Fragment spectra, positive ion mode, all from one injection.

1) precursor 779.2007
pk 779.2016 999 = C33H40NaO20+ (precursor), pk 617.1499 357, pk 599.1385 208 = C27H28NaO14+, pk 437.0854 125, pk 497.1077 70, pk 659.1675 59, pk 252.7796 58, pk 487.7719 58, pk 724.4642 56, pk 635.8260 53
Result: C33H40NaO20+; most likely C33H40O20 as [M+Na]+. No structure assigned. Likely class: Flavonoids. (p = 0.71). Retention 3.4 min.

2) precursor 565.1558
pk 409.0924 999, pk 379.0817 903, pk 427.1031 878 = C22H19O9+, pk 511.1245 582 = C26H23O11+ loss of 3 H2O, pk 397.0921 518 = C21H17O8+, pk 391.0815 486, pk 325.0710 405 = C18H13O6+, pk 481.1137 360 = C25H21O10+ loss of CH8O4, pk 529.1343 350 = C26H25O12+ loss of 2 H2O, pk 493.1134 334 = C26H21O10+ loss of H8O4
Result: Composition C26H29O14+; not identified further. Likely class: Flavonoids. (p = 1.00). Retention 3.5 min.

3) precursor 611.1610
pk 395.0768 999, pk 473.1087 979 = C23H21O11+, pk 353.0658 805 = C19H13O7+, pk 329.0661 728 = C17H13O7+, pk 341.0661 708 = C18H13O7+, pk 425.0871 676, pk 443.0981 587 = C22H19O10+, pk 437.0873 480, pk 455.0982 450, pk 371.0769 348 = C19H15O8+
Result: Composition C27H31O16+; not identified further. (p = 1.00). Retention 3.6 min.

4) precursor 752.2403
pk 470.1455 999 = C24H24NO9+, pk 313.0709 816 = C17H13O6+, pk 158.0814 431 = C7H12NO3+, pk 379.0816 375 = C21H15O7+, pk 337.0710 373 = C19H13O6+, pk 494.1452 252 = C26H24NO9+, pk 572.1770 213 = C28H30NO12+, pk 536.1564 199, pk 283.0603 179 = C16H11O5+, pk 440.1350 91 = C23H22NO8+
Result: C34H42NO18+; most likely C34H41NO18 as [M+H]+. No structure assigned. (p = 0.86). Retention 3.6 min.

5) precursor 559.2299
pk 84.0815 999 = C5H10N+, pk 127.1233 862 = C7H15N2+, pk 541.2183 326 = C28H33N2O9+ loss of H2O, pk 559.2293 316 = C28H35N2O10+ (precursor), pk 498.1772 49 = C26H28NO9+ loss of C2H7NO, pk 439.1865 48 = C24H27N2O6+
Result: C28H35N2O10+; most likely C28H34N2O10 as [M+H]+. No structure assigned. A better scan would help confirm this. (p = 0.84). Retention 3.6 min.

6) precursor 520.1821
pk 441.1187 999 = C23H21O9+ loss of C2H9NO2, pk 423.1080 539 = C23H19O8+ loss of C2H11NO3, pk 459.1292 474 = C23H23O10+ loss of C2H7NO, pk 309.0759 417 = C18H13O5+, pk 339.0869 331 = C19H15O6+, pk 363.0866 237, pk 405.0973 225 = C23H17O7+, pk 393.0972 165 = C22H17O7+, pk 502.1711 133 = C25H28NO10+ loss of H2O, pk 375.0868 106 = C22H15O6+
Result: Best ion formula, uncertain: C25H30NO11+. (p = 0.68). Retention 3.8 min.

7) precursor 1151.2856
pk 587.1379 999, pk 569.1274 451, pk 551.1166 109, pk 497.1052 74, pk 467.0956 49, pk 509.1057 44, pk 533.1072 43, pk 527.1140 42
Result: Composition C52H56NaO28+; not identified further. Much of the strong signal is not assigned to this ion. Retention 3.9 min.

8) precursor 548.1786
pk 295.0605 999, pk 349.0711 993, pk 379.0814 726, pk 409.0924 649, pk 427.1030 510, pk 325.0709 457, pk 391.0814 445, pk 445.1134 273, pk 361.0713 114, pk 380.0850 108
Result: Best ion formula, uncertain: C25H32NaO12+. The selected precursor is its M+1 isotope peak. (p = 0.58). Retention 3.9 min.

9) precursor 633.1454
pk 633.1433 999 = C27H30NaO16+ (precursor), pk 175.1193 429, pk 453.0804 281 = C21H18NaO10+, pk 471.0911 269 = C21H20NaO11+, pk 513.1022 68, pk 381.0576 44 = C18H14NaO8+, pk 351.0480 28 = C17H12NaO7+, pk 471.1540 28, pk 615.1354 27 = C27H28NaO15+ loss of H2O, pk 435.0652 26
Result: Composition C27H30NaO16+; not identified further. Likely class: Flavonoids. (p = 0.96). Retention 3.9 min.

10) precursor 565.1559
pk 379.0815 999, pk 397.0920 844 = C21H17O8+, pk 409.0922 571, pk 451.1027 467 = C24H19O9+, pk 469.1133 441 = C24H21O10+ loss of C2H8O4, pk 511.1239 432 = C26H23O11+ loss of 3 H2O, pk 325.0709 422 = C18H13O6+, pk 427.1032 422 = C22H19O9+, pk 529.1349 412 = C26H25O12+ loss of 2 H2O, pk 493.1134 373 = C26H21O10+ loss of H8O4
Result: Composition C26H29O14+; not identified further. (p = 1.00). Retention 4.0 min.

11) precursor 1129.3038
pk 547.1456 999, pk 529.1342 809, pk 565.1562 580, pk 511.1241 576 = C26H23O11+, pk 469.1133 562 = C24H21O10+, pk 397.0925 513 = C21H17O8+, pk 409.0926 506 = C22H17O8+, pk 445.1142 469 = C22H21O10+, pk 427.1035 467 = C22H19O9+, pk 379.0811 462 = C21H15O7+
Result: Composition C52H57O28+; not identified further. (p = 1.00). Retention 4.0 min.

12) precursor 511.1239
pk 511.1242 999 = C26H23O11+ (precursor), pk 493.1136 639 = C26H21O10+ loss of H2O, pk 391.0815 580 = C22H15O7+, pk 475.1032 446 = C26H19O9+ loss of 2 H2O, pk 349.0711 437 = C20H13O6+, pk 379.0815 420 = C21H15O7+, pk 427.1042 402 = C22H19O9+ loss of C4H4O2, pk 457.0923 285 = C26H17O8+ loss of 3 H2O, pk 433.0922 279 = C24H17O8+ loss of C2H6O3, pk 445.0925 252 = C25H17O8+ loss of CH6O3
Result: C26H23O11+; most likely C26H26O13 as [M+H-2H2O]+. No structure assigned. (p = 0.71). Retention 4.0 min.

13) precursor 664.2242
pk 382.1290 999 = C21H20NO6+, pk 406.1291 400 = C23H20NO6+, pk 484.1608 206 = C25H26NO9+, pk 365.1024 146 = C21H17O6+, pk 466.1487 112 = C25H24NO8+, pk 121.0288 81 = C7H5O2+, pk 664.2244 73 = C31H38NO15+ (precursor), pk 389.1027 68, pk 364.1195 67 = C21H18NO5+, pk 352.1187 61 = C20H18NO5+
Result: Best ion formula, uncertain: C31H38NO15+. Another ion of the same compound would help confirm this. (p = 0.66). Retention 4.1 min.

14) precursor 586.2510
pk 209.0811 999 = C11H13O4+, pk 181.0861 228 = C10H13O3+, pk 177.0547 155 = C10H9O3+, pk 149.0599 130 = C9H9O2+, pk 191.0708 90 = C11H11O3+, pk 193.0866 66 = C11H13O3+, pk 161.0603 55 = C10H9O2+, pk 153.0914 51 = C9H13O2+
Result: [M+NH4]+ of C27H36O13; a weak lead is Citrusin B, COc1cc(C(O)C(CO)Oc2c(OC)cc(C=CCO)cc2OC)ccc1OC1OC(CO)C(O)C(O)C1O or something close to it. (p = 0.52). Retention 4.1 min.
Chance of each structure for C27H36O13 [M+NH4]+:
- Citrusin B, COc1cc(C(O)C(CO)Oc2c(OC)cc(C=CCO)cc2OC)ccc1OC1OC(CO)C(O)C(O)C1O (30%)
- Guaiacylglycerol beta-sinapyl ether 7-O-glucoside, COc1cc(C(OC2OC(CO)C(O)C(O)C2O)C(CO)Oc2c(OC)cc(C=CCO)cc2OC)ccc1O (11%)
- COc1cc(C(O)C(CO)Oc2c(OC)cc(C=CCOC3OC(CO)C(O)C(O)C3O)cc2OC)ccc1O (3%)
- none of these (56%)

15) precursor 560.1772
pk 427.1028 999 = C22H19O9+, pk 409.0923 784 = C22H17O8+, pk 295.0604 761 = C17H11O5+, pk 325.0710 484 = C18H13O6+, pk 445.1137 476 = C22H21O10+, pk 349.0709 348 = C20H13O6+, pk 391.0815 327, pk 379.0819 308 = C21H15O7+
Result: Best ion formula, uncertain: C27H30NO12+. (p = 0.86). Retention 4.2 min.

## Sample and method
Organism: Passiflora incarnata
Acquired on: Orbitrap Fusion
Study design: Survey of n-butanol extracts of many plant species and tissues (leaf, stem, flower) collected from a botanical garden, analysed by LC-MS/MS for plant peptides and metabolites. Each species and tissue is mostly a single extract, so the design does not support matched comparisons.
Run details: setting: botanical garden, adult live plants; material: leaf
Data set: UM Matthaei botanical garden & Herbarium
Keywords: Plant peptides
Accession: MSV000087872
